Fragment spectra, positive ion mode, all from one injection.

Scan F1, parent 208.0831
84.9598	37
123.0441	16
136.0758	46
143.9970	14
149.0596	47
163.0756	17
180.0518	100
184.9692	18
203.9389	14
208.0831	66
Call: Precursor loses C2H4 to 180.0518. By mass alone: 136.0758 C8H10NO+. Possible markers: 136.0758 (tyrosine immonium). No formula scored well. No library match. Eluted at 1.4 min.

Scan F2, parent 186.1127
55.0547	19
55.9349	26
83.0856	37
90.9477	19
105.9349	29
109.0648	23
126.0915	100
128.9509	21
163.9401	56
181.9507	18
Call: Ion formula C9H16NO3+; adduct and structure open. This scan alone may not settle the call. Some main peaks are unassigned, so the spectrum may be mixed. Eluted at 1.9 min.

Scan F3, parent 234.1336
72.0448	8	C3H6NO+ (C7H14O4 lost)
84.9598	6
86.0964	8	C5H12N+ (C5H8O5 lost)
95.0493	6	C6H7O+ (C4H13NO4 lost)
104.0706	100	C4H10NO2+ (C6H10O3 lost)
139.8977	6
153.0913	7	C9H13O2+ (CH7NO3 lost)
202.1076	7	C9H16NO4+ (CH4O lost)
216.1230	13	C10H18NO4+ (H2O lost)
220.9794	6
Call: [M+H]+ of C10H19NO5; best candidate, uncertain: Methyl pantothenate, COC(=O)CCNC(=O)C(O)C(C)(C)CO. Likely class: Carboxylic acids and derivatives. Estimated probability 0.64. Eluted at 1.8 min.
Ranked candidates for C10H19NO5 [M+H]+: Methyl pantothenate, COC(=O)CCNC(=O)C(O)C(C)(C)CO, p=0.64; CC(CC(=O)O)NC(=O)C(O)C(C)(C)CO, p=0.06; other, p=0.30

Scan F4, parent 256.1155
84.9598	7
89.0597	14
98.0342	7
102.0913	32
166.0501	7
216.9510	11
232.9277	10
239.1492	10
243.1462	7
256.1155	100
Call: Ion formula C10H19NNaO5+; adduct and structure open. This ion alone may not settle the call. Eluted at 1.9 min.

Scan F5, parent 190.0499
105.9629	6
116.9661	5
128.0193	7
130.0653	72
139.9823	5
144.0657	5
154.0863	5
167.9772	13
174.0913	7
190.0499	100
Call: Ion C10H8NO3+, likely [M+H]+ of C10H7NO3; structure open. This scan alone may not settle the call. Estimated probability 0.79. Eluted at 1.2 min.

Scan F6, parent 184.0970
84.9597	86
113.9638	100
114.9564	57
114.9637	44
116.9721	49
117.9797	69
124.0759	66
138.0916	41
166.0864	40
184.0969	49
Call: Best ion formula, uncertain: C9H14NO3+. This spectrum alone may not be enough to confirm it. Some main peaks are unassigned, so the spectrum may be mixed. Eluted at 1.7 min.

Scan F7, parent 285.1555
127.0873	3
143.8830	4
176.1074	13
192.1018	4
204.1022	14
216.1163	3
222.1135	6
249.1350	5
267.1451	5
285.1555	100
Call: Precursor loses H2O to 267.1451, 2 H2O to 249.1350. No formula scored well. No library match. Eluted at 1.2 min.

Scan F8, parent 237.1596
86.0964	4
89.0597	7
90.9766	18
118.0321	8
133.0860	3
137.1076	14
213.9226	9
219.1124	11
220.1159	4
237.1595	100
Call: Best ion formula, uncertain: C13H21N2O2+. This ion alone may not settle the call. Eluted at 1.9 min.

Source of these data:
Sample origin: Homo sapiens
Instrument: Q Exactive
Material: stool
Clinical group: schizophrenia
Method: positive mode, Q Exactive
Dataset: Schizophrenia and aging study
